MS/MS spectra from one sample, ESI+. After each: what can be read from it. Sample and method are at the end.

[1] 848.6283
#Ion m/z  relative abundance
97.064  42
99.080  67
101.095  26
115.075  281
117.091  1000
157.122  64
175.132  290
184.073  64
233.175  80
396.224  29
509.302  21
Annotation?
Likely CC(O)COC(C)COC(C)COC(C)COC(C)COC(C)COC(C)COC(C)COC(C)COC(C)COC(C)COC(C)COC(C)COC(C)CO (C42H86O15, [M+NH4]+). Eluted at 5.2 min.
Peaks: m/z 97.064 C6H9O+ | m/z 99.080 C6H11O+ | m/z 115.075 C6H11O2+ | m/z 117.091 C6H13O2+ | m/z 157.122 C9H17O2+ | m/z 175.132 C9H19O3+ | m/z 233.175 C12H25O4+
Candidates for C42H86O15 [M+NH4]+, with the chance of each: 77% CC(O)COC(C)COC(C)COC(C)COC(C)COC(C)COC(C)COC(C)COC(C)COC(C)COC(C)COC(C)COC(C)COC(C)CO | 23% something else

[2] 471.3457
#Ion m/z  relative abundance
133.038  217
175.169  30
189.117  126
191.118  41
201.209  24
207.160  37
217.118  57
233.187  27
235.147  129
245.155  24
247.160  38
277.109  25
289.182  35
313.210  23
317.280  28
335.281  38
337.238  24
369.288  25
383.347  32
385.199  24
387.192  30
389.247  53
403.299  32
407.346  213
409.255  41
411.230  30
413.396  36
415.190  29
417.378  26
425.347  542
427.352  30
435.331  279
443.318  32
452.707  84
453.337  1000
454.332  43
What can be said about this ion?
C30H47O4+; most likely C30H46O4 as [M+H]+. No structure assigned. Eluted at 5.2 min.

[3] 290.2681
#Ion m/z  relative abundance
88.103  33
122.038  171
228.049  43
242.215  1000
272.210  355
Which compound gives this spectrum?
Ion formula probably C16H36NO3+. Much of the strong signal is not assigned to this ion. Eluted at 5.2 min.

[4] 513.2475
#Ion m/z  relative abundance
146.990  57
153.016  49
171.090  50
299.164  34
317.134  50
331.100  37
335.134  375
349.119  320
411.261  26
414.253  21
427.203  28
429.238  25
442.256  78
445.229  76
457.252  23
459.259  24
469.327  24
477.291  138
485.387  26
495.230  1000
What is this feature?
Ion formula probably C30H33N4O4+. Eluted at 5.3 min.

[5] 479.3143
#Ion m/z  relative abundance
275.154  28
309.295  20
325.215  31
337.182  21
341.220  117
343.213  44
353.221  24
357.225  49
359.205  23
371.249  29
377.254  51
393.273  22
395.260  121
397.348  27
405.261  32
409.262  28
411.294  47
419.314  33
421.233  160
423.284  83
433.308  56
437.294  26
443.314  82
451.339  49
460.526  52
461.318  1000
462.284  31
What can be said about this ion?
Ion formula probably C31H43O4+. Another ion of the same compound would help confirm this. Much of the strong signal is not assigned to this ion. Eluted at 5.3 min.

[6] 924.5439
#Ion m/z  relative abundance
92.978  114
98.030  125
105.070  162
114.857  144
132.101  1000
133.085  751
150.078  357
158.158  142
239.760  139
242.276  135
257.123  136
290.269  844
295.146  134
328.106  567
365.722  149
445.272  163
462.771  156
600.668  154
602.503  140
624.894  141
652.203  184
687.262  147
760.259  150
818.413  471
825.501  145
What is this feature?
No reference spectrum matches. No formula scored well. Low-mass fragments fit 133.085 C6H13O3+, 132.101 C6H14NO2+, 105.070 C8H9+. Eluted at 5.3 min.

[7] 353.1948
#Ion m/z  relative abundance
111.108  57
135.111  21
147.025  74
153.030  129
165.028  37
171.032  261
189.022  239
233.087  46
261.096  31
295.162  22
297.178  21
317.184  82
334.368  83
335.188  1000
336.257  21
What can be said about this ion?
Composition C19H29O6+; not identified further. A better scan would help confirm this. Eluted at 5.3 min.

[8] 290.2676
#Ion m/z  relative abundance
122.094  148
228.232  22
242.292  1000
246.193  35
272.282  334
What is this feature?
Composition C16H36NO3+; not identified further. A better scan would help confirm this. Much of the strong signal is not assigned to this ion. Eluted at 5.4 min.

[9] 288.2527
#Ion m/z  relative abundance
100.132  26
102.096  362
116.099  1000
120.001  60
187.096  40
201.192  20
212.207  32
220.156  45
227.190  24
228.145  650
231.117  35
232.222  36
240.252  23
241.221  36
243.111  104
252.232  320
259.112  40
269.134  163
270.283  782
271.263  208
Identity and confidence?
Ion formula probably C16H34NO3+. Much of the strong signal is not assigned to this ion. Eluted at 5.4 min.

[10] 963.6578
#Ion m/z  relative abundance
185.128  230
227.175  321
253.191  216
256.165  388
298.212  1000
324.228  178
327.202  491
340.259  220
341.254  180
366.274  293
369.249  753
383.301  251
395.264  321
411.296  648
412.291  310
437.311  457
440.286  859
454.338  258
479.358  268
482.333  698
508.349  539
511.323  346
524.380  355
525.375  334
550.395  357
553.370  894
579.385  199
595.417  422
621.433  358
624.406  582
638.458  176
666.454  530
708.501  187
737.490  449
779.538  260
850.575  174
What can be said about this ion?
C48H87N10O10+; most likely C24H43N5O5 as [2M+H]+. No structure assigned. Another ion of the same compound would help confirm this. Eluted at 5.5 min.
Peaks: m/z 185.128 C9H17N2O2+ | m/z 227.175 C12H23N2O2+ | m/z 253.191 C14H25N2O2+ | m/z 256.165 C12H22N3O3+ | m/z 298.212 C15H28N3O3+ | m/z 324.228 C17H30N3O3+ | m/z 340.259 C18H34N3O3+ | m/z 341.254 C17H33N4O3+ | m/z 366.274 C20H36N3O3+ | m/z 383.301 C20H39N4O3+

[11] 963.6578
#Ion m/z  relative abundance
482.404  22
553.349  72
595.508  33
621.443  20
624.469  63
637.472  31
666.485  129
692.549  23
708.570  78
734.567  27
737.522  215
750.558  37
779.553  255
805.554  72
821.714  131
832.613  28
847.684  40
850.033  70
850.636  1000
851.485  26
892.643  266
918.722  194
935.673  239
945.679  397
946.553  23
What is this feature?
C48H87N10O10+; most likely C24H43N5O5 as [2M+H]+. No structure assigned. Another ion of the same compound would help confirm this. Eluted at 5.5 min.
Peaks: m/z 850.636 C45H84N7O8+ | m/z 892.643 C47H86N7O9+ (CHN3O lost)

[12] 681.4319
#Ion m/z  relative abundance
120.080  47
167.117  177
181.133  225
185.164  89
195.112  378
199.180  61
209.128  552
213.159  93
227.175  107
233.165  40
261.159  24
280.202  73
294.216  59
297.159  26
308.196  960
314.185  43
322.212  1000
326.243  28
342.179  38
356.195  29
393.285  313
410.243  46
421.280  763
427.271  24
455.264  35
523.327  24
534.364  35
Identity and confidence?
Ion formula probably C37H57N6O6+. Eluted at 5.5 min.
Peaks: m/z 120.080 C8H10N+ | m/z 167.117 C9H15N2O+ | m/z 181.133 C10H17N2O+ | m/z 185.164 C10H21N2O+ | m/z 195.112 C10H15N2O2+ | m/z 199.180 C11H23N2O+ | m/z 209.128 C11H17N2O2+ | m/z 213.159 C11H21N2O2+ | m/z 227.175 C12H23N2O2+ | m/z 280.202 C15H26N3O2+ | m/z 294.216 C16H28N3O2+ | m/z 308.196 C16H26N3O3+ | m/z 314.185 C18H24N3O2+ | m/z 322.212 C17H28N3O3+ | m/z 393.285 C21H37N4O3+ | m/z 410.243 C24H32N3O3+ | m/z 421.280 C22H37N4O4+

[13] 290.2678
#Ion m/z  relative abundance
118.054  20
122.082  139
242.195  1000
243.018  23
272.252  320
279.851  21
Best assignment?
Ion formula probably C16H36NO3+. A better scan would help confirm this. Much of the strong signal is not assigned to this ion. Eluted at 5.5 min.

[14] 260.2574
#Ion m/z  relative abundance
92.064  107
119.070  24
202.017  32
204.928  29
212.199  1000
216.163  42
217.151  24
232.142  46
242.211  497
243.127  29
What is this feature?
Ion formula probably C15H34NO2+. Eluted at 5.5 min.

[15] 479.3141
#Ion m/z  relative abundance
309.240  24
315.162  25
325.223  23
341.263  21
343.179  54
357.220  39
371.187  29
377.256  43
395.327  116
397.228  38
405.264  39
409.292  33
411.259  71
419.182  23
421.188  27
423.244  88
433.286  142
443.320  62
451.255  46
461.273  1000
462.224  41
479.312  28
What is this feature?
Ion formula probably C31H43O4+. Another ion of the same compound would help confirm this. Much of the strong signal is not assigned to this ion. Eluted at 5.5 min.

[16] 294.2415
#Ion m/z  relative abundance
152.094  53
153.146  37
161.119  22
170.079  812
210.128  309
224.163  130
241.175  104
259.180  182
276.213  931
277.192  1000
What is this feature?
Ion formula probably C18H32NO2+. A better scan would help confirm this. Much of the strong signal is not assigned to this ion. Eluted at 5.6 min.

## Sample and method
Source given for the study: soil microbial community
Instrument: LTQ Orbitrap Velos Pro
Sample metadata: method: LC-MS/MS positive mode, reversed-phase lipidomics; treatment: dry soil, no rewetting; material: arid grassland soil; time: 0 min after wet-up
Study: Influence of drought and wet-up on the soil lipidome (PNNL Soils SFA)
